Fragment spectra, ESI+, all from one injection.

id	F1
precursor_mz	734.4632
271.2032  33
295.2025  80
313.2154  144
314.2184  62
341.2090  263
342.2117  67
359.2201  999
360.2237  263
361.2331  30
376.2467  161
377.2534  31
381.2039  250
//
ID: Ranked ion formulas (unconfirmed): C37H68NO13+ (score 0.15, explains 98%). Retention time: 4.6 min.

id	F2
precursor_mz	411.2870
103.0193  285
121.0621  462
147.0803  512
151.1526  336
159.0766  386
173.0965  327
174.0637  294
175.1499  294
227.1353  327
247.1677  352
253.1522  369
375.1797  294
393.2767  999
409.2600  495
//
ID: Ion formula probably C27H39O3+. Retention time: 4.8 min.

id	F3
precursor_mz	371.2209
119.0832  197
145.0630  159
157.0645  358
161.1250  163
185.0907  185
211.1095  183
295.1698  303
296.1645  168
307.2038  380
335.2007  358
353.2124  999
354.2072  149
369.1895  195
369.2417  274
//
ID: Precursor loses H2O to 353.2124, 2 H2O to 335.2007, CH2O2 + H2O to 307.2038. Retention time: 4.9 min.

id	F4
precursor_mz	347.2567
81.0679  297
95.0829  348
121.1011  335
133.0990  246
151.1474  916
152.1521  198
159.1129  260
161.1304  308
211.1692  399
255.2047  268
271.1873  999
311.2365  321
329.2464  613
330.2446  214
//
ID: Ion formula C22H35O3+; adduct and structure open. Retention time: 5.8 min.
Peak formulas, by exact mass: 81.0679 = C6H9+; 95.0829 = C7H11+; 121.1011 = C9H13+; 133.0990 = C10H13+; 151.1474 = C11H19+; 161.1304 = C12H17+; 211.1692 = C13H23O2+; 311.2365 = C22H31O+ loss of 2 H2O; 329.2464 = C22H33O2+ loss of H2O

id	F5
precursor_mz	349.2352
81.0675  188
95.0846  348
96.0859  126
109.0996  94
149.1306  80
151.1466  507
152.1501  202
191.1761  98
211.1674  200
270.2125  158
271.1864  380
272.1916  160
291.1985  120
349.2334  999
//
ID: Ion formula probably C21H33O4+. Retention time: 5.9 min.
Possible structures for C21H32O4 [M+H]+ (probability): CC(=O)OC1CC2C3CCC4CCCCC4(C)C3CCC2(C)OC1=O (0.21); CC12CCCC1C1CCC3CC(OC(=O)C(=O)O)CCC3(C)C1CC2 (0.18); CC(OC(=O)C12CCC(C)(C(=O)O1)C2(C)C)C12CCCC(C)(C)C1C2 (0.08); other (0.53)
Peak formulas, by exact mass: 81.0675 = C6H9+; 95.0846 = C7H11+; 109.0996 = C8H13+; 149.1306 = C11H17+; 151.1466 = C11H19+; 191.1761 = C14H23+; 211.1674 = C13H23O2+; 271.1864 = C15H27O4+ loss of C6H6; 349.2334 = precursor

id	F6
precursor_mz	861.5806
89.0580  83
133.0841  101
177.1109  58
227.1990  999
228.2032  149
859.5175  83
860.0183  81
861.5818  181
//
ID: Tentatively CCCCCCCCCCCC(=O)OCCOCCOCCOCCOCCOCCOCCOCCOCCOCCOCCOCCOCCOCCOCCO or a related isomer (C42H84O17, [M+H]+). Retention time: 6.3 min.
Possible structures for C42H84O17 [M+H]+ (probability): CCCCCCCCCCCC(=O)OCCOCCOCCOCCOCCOCCOCCOCCOCCOCCOCCOCCOCCOCCOCCO (0.62); other (0.38)
Peak formulas, by exact mass: 89.0580 = C4H9O2+; 133.0841 = C6H13O3+; 177.1109 = C8H17O4+; 227.1990 = C14H27O2+

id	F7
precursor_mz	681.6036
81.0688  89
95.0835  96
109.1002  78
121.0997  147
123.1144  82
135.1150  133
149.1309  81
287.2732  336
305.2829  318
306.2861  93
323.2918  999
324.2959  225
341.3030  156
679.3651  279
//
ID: Ion formula probably C42H81O6+. Retention time: 6.7 min.
Peak formulas, by exact mass: 81.0688 = C6H9+; 95.0835 = C7H11+; 109.1002 = C8H13+; 121.0997 = C9H13+; 123.1144 = C9H15+; 135.1150 = C10H15+; 149.1309 = C11H17+; 287.2732 = C21H35+; 305.2829 = C21H37O+; 323.2918 = C21H39O2+; 341.3030 = C21H41O3+

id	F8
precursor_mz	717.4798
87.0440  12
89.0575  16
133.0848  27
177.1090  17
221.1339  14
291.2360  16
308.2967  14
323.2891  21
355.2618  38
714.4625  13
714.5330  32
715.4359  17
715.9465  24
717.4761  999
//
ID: Ion formula probably C38H69O12+. This scan alone may not settle the call. Retention time: 6.7 min.

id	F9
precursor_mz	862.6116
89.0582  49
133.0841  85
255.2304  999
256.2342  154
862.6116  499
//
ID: [M+NH4]+ of C42H84O16; probably CCCCCCCCCCCCCC(=O)OCCOCCOCCOCCOCCOCCOCCOCCOCCOCCOCCOCCOCCOCCO or a near isomer. Retention time: 6.8 min.
Possible structures for C42H84O16 [M+NH4]+ (probability): CCCCCCCCCCCCCC(=O)OCCOCCOCCOCCOCCOCCOCCOCCOCCOCCOCCOCCOCCOCCO (0.78); other (0.22)
Peak formulas, by exact mass: 89.0582 = C4H9O2+; 133.0841 = C6H13O3+; 255.2304 = C16H31O2+; 862.6116 = precursor

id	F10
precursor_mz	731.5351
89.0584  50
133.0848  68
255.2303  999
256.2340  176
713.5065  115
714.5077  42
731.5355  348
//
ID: Ion formula probably C37H77O13+. The selected precursor is its M+2 isotope peak. Retention time: 6.9 min.

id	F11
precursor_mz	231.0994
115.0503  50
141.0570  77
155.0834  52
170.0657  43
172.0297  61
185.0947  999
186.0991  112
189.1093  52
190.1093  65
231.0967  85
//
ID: Precursor loses CH2O2 to 185.0947. Ranked ion formulas (unconfirmed): C14H15O3+ (score 0.71, explains 41%). Top candidate: [M+H]+ of C14H14O3. If C14H15O3+: fragment formulas: 185.0947 C13H13O+, 155.0834 C12H11+. Retention time: 7.5 min.

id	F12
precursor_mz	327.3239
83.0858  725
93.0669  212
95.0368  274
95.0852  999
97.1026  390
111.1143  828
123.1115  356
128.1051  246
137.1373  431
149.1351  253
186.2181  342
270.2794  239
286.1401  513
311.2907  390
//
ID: Ion formula C21H43O2+; adduct and structure open. Retention time: 7.7 min.

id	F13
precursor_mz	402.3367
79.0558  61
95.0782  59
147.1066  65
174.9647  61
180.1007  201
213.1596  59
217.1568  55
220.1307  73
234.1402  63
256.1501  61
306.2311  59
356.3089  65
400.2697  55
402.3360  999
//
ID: Ion formula probably C26H44NO2+. This scan alone may not settle the call. Retention time: 8.3 min.

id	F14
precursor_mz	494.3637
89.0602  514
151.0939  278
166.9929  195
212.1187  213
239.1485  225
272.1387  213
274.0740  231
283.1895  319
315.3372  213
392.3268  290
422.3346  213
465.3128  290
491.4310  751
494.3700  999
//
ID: Small ions: 89.0602 C4H9O2+. Retention time: 8.5 min.

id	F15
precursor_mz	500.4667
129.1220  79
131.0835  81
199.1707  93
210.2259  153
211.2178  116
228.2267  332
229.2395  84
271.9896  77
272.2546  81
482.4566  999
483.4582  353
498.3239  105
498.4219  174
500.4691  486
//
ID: Likely the lipid Cer 30:0;O3 (C30H61NO4, [M+H]+). Retention time: 8.7 min.
Peak formulas, by exact mass: 131.0835 = C10H11+; 272.2546 = C16H34NO2+; 482.4566 = C30H60NO3+ loss of H2O; 500.4691 = precursor

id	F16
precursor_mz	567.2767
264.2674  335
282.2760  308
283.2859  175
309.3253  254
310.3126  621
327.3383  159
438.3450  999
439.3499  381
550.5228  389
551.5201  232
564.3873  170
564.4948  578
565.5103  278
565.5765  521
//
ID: Ion formula probably C27H44NaO11+. This spectrum alone may not be enough to confirm it. Much of the strong signal is not assigned to this ion. Retention time: 9.4 min.

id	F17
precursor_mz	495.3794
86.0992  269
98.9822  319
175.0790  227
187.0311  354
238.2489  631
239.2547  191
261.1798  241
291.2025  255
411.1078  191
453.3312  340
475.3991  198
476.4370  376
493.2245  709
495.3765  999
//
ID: Ion formula C31H52NaO3+; adduct and structure open. This ion alone may not settle the call. Retention time: 10.0 min.

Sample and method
Species: Homo sapiens
Instrument: maXis
Study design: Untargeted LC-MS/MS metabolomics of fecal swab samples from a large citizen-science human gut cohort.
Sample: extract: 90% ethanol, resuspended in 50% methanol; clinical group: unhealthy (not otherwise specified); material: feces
Study: AmericanGut3K dataset
